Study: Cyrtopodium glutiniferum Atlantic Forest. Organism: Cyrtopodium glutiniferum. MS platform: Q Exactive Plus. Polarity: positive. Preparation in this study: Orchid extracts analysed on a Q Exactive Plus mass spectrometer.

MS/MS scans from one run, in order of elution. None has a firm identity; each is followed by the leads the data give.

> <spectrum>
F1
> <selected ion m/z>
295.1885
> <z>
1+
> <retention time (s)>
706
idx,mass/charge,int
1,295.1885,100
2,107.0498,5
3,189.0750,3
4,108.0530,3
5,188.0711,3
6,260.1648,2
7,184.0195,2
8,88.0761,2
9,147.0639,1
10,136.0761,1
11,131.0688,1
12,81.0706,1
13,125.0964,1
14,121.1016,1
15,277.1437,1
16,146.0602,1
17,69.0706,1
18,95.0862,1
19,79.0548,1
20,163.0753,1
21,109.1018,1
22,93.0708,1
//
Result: By mass alone: 125.0964 C8H13O+, 109.1018 C8H13+, 95.0862 C7H11+, 93.0708 C7H9+, 88.0761 C4H10NO+, 81.0706 C6H9+, 79.0548 C6H7+, 69.0706 C5H9+.

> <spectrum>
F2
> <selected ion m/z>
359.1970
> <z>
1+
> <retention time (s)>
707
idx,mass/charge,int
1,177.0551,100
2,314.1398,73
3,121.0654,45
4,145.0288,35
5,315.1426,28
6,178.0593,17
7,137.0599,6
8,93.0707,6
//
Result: Ion C20H27N2O4+, likely [M+NH4]+ of C20H23NO4; structure open. A better scan would help confirm this. Estimated probability 0.79.
Peak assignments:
  314.1398 = C18H20NO4+ (loss of C2H7N)
  177.0551 = C10H9O3+
  145.0288 = C9H5O2+
  137.0599 = C8H9O2+
  121.0654 = C8H9O+
  93.0707 = C7H9+

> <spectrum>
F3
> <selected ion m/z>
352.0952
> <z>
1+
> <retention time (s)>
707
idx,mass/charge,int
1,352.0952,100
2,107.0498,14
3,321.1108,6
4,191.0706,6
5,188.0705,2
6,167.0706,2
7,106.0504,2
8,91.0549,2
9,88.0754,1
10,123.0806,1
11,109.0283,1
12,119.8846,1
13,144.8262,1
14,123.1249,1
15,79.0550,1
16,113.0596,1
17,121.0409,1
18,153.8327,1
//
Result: Ion formula probably C18H19KNO4+. This ion alone may not settle the call. Estimated probability 0.81.
Peak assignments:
  352.0952 = C18H19KNO4+ (precursor)
  191.0706 = C11H11O3+
  167.0706 = C9H11O3+
  123.0806 = C8H11O+
  113.0596 = C6H9O2+
  109.0283 = C6H5O2+
  107.0498 = C7H7O+
  106.0504 = C3H8NO3+
  91.0549 = C7H7+
  88.0754 = C4H10NO+
  79.0550 = C6H7+

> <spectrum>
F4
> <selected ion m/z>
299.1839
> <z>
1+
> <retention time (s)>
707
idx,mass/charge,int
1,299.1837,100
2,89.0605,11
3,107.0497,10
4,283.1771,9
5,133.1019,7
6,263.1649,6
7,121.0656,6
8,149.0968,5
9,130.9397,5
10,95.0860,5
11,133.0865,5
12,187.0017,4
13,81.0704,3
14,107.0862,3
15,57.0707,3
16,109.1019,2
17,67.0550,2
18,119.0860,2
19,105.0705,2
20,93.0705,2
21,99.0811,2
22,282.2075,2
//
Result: By mass alone: 133.1019 C10H13+, 133.0865 C6H13O3+, 119.0860 C9H11+, 109.1019 C8H13+, 107.0862 C8H11+, 105.0705 C8H9+, 99.0811 C6H11O+, 95.0860 C7H11+, 93.0705 C7H9+, 89.0605 C4H9O2+, 81.0704 C6H9+, 67.0550 C5H7+. Often a marker: 133.0865 (polyethylene glycol unit), 89.0605 (polyethylene glycol unit); isomers are possible.

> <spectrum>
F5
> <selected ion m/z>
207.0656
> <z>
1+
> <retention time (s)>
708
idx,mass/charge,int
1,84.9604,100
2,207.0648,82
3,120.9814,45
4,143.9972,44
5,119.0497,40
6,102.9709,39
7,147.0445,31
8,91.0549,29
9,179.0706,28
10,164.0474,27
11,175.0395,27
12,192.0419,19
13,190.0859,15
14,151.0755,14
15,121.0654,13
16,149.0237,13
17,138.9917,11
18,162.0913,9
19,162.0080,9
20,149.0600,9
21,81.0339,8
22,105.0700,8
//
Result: Ion formula C11H11O4+; adduct and structure open.

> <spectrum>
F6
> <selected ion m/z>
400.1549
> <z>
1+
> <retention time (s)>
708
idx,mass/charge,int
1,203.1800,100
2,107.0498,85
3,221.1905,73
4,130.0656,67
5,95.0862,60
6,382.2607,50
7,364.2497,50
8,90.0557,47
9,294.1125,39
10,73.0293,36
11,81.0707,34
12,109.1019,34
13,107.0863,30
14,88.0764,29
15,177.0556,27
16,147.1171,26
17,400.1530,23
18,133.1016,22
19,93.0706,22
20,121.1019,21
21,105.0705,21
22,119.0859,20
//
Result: Ion formula C25H22NO4+; adduct and structure open. This ion alone may not settle the call. Estimated probability 0.93.
Peak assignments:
  400.1530 = C25H22NO4+ (precursor)
  177.0556 = C10H9O3+
  147.1171 = C11H15+
  133.1016 = C10H13+
  130.0656 = C9H8N+
  121.1019 = C9H13+
  119.0859 = C9H11+
  109.1019 = C8H13+
  107.0863 = C8H11+
  107.0498 = C7H7O+
  105.0705 = C8H9+
  95.0862 = C7H11+
  93.0706 = C7H9+
  90.0557 = C3H8NO2+
  88.0764 = C4H10NO+
  81.0707 = C6H9+
  73.0293 = C3H5O2+

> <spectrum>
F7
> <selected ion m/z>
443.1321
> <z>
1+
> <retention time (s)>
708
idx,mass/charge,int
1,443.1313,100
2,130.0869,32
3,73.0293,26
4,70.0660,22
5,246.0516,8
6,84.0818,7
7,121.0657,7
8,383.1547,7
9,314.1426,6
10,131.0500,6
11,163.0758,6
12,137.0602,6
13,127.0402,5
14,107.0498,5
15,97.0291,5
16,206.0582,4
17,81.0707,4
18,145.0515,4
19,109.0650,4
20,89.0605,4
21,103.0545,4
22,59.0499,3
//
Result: By mass alone: 145.0515 C7H5N4+, 130.0869 C6H12NO2+, 121.0657 C8H9O+, 109.0650 C7H9O+, 107.0498 C7H7O+, 103.0545 C8H7+, 97.0291 C5H5O2+, 89.0605 C4H9O2+, 81.0707 C6H9+, 59.0499 C3H7O+.

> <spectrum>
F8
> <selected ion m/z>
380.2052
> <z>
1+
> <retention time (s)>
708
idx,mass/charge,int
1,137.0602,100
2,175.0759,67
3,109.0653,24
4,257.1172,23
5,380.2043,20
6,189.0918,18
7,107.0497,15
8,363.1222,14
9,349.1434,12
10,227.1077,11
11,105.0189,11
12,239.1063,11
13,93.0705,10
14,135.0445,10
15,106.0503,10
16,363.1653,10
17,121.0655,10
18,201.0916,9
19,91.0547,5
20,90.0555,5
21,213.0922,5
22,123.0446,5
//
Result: Ion C18H31NNaO6+, likely [M+Na]+ of C18H31NO6; structure open. This ion alone may not settle the call. Estimated probability 0.76.
Peak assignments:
  380.2043 = C18H31NNaO6+ (precursor)
  227.1077 = C15H15O2+
  201.0916 = C13H13O2+
  189.0918 = C12H13O2+
  175.0759 = C11H11O2+
  137.0602 = C8H9O2+
  135.0445 = C8H7O2+
  123.0446 = C7H7O2+
  121.0655 = C8H9O+
  109.0653 = C7H9O+
  107.0497 = C7H7O+
  106.0503 = C3H8NO3+
  105.0189 = C3H5O4+
  93.0705 = C7H9+
  91.0547 = C7H7+
  90.0555 = C3H8NO2+

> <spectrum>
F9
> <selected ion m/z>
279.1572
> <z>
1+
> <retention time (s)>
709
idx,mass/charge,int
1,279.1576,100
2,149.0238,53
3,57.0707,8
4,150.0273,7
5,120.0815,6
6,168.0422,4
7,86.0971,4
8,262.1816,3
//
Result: By mass alone: 120.0815 C8H10N+, 86.0971 C5H12N+.

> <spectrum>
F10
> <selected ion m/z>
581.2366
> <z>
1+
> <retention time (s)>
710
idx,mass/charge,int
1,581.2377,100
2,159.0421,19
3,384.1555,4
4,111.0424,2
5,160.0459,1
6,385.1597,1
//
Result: Tentatively COc1cc(CC(CO)C(CO)Cc2ccc(OC(CO)C(O)c3ccc(O)c(OC)c3)c(OC)c2)ccc1O (C30H38O10, [M+Na]+). Class: Dibenzylbutane lignans. Estimated probability 0.52.
Chance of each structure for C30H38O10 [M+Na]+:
  52% COc1cc(CC(CO)C(CO)Cc2ccc(OC(CO)C(O)c3ccc(O)c(OC)c3)c(OC)c2)ccc1O
  48% something else
Peak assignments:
  581.2377 = C30H38NaO10+ (precursor)
  384.1555 = C20H25NaO6+•
  159.0421 = C8H8NaO2+
  111.0424 = C4H8NaO2+

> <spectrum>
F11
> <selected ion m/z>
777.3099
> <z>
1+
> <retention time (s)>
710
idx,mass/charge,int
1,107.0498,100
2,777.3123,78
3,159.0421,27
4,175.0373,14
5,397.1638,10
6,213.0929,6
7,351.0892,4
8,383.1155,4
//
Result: Ion formula probably C40H50NaO14+. Estimated probability 0.59.
Chance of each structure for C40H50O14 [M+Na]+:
  6% COc1cc(C(O)C(CO)Oc2ccc(CC(CO)C(CO)Cc3ccc(OC(CO)C(O)c4ccc(O)c(OC)c4)c(OC)c3)cc2OC)ccc1O
  5% COc1cc(CC(CO)C(CO)Cc2ccc(OC(CO)C(O)c3ccc(OC(CO)C(O)c4ccc(O)c(OC)c4)c(OC)c3)c(OC)c2)ccc1O (in silico)
  4% COc1cc(CC(O)(CO)C(CO)Cc2ccc(O)c(OCOc3ccc(CC(CO)C(O)(CO)Cc4ccc(O)c(OC)c4)cc3OC)c2)ccc1O
  85% something else
Peak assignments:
  777.3123 = C40H50NaO14+ (precursor)
  397.1638 = C21H26NaO6+
  383.1155 = C21H19O7+
  213.0929 = C14H13O2+
  175.0373 = C8H8NaO3+
  159.0421 = C8H8NaO2+
  107.0498 = C7H7O+

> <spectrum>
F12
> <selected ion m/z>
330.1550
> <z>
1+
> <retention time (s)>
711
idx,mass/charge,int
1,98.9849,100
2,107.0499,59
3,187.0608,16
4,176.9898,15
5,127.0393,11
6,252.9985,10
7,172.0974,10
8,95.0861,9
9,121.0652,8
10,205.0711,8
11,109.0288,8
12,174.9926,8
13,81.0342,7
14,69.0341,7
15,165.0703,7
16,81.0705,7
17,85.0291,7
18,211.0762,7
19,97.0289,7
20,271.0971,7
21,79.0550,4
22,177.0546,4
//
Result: Ion formula C15H24NO7+; adduct and structure open. A better scan would help confirm this. Some main peaks are unassigned, so the spectrum may be mixed.

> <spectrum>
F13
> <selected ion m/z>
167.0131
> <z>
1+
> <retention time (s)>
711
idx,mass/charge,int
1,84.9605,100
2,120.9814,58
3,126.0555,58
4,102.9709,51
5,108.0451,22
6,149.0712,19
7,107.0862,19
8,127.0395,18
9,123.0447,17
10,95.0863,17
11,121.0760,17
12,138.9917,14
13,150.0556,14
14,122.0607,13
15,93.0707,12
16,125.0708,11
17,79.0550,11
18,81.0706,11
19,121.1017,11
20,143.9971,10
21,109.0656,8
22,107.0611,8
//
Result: No annotation.

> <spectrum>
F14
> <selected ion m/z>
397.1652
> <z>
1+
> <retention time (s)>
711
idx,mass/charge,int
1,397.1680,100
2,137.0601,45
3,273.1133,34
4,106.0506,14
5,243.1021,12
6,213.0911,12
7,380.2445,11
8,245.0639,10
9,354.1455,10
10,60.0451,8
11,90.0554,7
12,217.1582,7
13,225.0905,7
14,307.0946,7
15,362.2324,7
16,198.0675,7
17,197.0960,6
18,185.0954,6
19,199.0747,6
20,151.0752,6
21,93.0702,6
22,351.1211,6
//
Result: By mass alone: 106.0506 C3H8NO3+, 93.0702 C7H9+, 90.0554 C3H8NO2+, 60.0451 C2H6NO+.

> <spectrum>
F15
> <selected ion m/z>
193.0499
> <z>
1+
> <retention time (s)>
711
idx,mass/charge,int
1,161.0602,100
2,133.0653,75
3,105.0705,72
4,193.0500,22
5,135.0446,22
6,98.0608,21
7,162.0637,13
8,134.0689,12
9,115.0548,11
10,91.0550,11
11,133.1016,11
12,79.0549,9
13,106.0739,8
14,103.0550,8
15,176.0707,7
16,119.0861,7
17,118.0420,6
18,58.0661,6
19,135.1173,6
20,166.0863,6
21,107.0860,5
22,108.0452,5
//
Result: Ion formula C10H9O4+; adduct and structure open. Estimated probability 0.94.
Peak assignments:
  193.0500 = C10H9O4+ (precursor)
  135.0446 = C8H7O2+ (loss of C2H2O2)
  115.0548 = C9H7+ (loss of CH2O4)
  105.0705 = C8H9+ (loss of C2O4)
  103.0550 = C8H7+ (loss of C2H2O4)
  91.0550 = C7H7+
  79.0549 = C6H7+

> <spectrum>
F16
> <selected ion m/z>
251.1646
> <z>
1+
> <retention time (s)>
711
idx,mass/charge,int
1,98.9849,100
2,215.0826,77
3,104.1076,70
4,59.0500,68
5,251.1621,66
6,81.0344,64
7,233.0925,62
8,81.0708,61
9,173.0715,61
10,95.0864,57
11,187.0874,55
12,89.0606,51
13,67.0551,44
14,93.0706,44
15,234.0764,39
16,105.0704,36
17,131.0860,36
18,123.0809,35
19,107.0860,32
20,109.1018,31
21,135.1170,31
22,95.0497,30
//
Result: Ion C15H23O3+, likely [M+H]+ of C15H22O3; structure open. Estimated probability 0.96.
Peak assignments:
  135.1170 = C10H15+
  131.0860 = C10H11+
  123.0809 = C8H11O+
  109.1018 = C8H13+
  107.0860 = C8H11+
  105.0704 = C8H9+
  95.0864 = C7H11+
  95.0497 = C6H7O+
  93.0706 = C7H9+
  81.0708 = C6H9+
  81.0344 = C5H5O+
  67.0551 = C5H7+
  59.0500 = C3H7O+

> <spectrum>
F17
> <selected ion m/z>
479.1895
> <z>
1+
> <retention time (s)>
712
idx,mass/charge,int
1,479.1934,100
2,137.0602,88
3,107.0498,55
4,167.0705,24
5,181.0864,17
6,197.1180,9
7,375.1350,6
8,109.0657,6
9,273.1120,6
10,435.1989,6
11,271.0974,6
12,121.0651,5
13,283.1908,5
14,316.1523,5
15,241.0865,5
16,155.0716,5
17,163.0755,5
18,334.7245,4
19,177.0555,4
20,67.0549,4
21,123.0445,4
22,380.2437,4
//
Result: Ion formula probably C22H32NaO10+. This ion alone may not settle the call. Estimated probability 0.73.
Peak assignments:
  479.1934 = C22H32NaO10+ (precursor)
  283.1908 = C16H27O4+
  273.1120 = C14H18NaO4+
  241.0865 = C15H13O3+
  197.1180 = C11H17O3+
  181.0864 = C10H13O3+
  177.0555 = C10H9O3+
  167.0705 = C9H11O3+
  163.0755 = C10H11O2+
  155.0716 = C8H11O3+
  137.0602 = C8H9O2+
  123.0445 = C7H7O2+
  121.0651 = C8H9O+
  109.0657 = C7H9O+
  107.0498 = C7H7O+
  67.0549 = C5H7+

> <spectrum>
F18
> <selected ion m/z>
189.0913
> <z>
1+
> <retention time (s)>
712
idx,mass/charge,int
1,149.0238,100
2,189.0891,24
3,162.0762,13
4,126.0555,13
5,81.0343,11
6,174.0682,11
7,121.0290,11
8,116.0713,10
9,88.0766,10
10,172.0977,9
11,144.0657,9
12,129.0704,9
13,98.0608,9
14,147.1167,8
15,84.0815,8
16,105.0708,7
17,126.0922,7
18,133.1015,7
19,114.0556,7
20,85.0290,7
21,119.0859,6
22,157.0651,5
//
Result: Ion formula probably C12H13O2+. Some main peaks are unassigned, so the spectrum may be mixed.

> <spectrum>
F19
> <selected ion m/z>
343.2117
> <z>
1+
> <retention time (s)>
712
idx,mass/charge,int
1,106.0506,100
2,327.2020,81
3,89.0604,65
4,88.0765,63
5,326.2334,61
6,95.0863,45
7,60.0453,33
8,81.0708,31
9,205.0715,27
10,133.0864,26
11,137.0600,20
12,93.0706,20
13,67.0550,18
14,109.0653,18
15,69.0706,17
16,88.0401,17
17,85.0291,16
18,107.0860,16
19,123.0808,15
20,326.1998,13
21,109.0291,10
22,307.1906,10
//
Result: Ion formula probably C18H31O6+. A better scan would help confirm this.

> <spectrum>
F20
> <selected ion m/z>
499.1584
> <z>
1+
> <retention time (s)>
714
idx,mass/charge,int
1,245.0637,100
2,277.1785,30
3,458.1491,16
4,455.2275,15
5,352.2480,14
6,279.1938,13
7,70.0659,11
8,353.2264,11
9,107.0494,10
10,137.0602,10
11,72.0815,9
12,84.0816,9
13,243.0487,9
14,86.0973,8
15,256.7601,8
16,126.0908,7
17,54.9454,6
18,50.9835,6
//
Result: By mass alone: 107.0494 C7H7O+, 86.0973 C5H12N+, 84.0816 C5H10N+, 72.0815 C4H10N+, 70.0659 C4H8N+.

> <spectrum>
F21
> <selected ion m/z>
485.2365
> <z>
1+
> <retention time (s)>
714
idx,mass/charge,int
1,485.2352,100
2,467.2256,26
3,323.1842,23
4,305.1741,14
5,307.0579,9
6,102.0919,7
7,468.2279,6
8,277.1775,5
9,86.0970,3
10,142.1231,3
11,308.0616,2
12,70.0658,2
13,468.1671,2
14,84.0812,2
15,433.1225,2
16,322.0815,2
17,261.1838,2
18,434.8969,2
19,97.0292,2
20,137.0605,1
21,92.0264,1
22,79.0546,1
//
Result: Neutral losses: C6H10O5 to 323.1842, C6H12O6 to 305.1741. By mass alone: 142.1231 C8H16NO+, 137.0605 C8H9O2+, 102.0919 C5H12NO+, 97.0292 C5H5O2+, 86.0970 C5H12N+, 84.0812 C5H10N+, 70.0658 C4H8N+.

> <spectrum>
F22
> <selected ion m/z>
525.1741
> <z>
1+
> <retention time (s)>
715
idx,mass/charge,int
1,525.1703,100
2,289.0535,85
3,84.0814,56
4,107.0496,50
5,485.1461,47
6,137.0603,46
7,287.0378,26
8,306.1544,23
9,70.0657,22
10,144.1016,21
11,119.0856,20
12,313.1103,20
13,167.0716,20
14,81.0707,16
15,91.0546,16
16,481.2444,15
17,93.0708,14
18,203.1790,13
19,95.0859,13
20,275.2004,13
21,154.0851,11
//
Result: By mass alone: 167.0716 C9H11O3+, 107.0496 C7H7O+, 95.0859 C7H11+, 93.0708 C7H9+, 91.0546 C7H7+, 84.0814 C5H10N+, 81.0707 C6H9+, 70.0657 C4H8N+. Often a marker: 91.0546 (benzyl or tropylium), 84.0814 (lysine or pipecolate immonium), 70.0657 (proline immonium); isomers are possible.
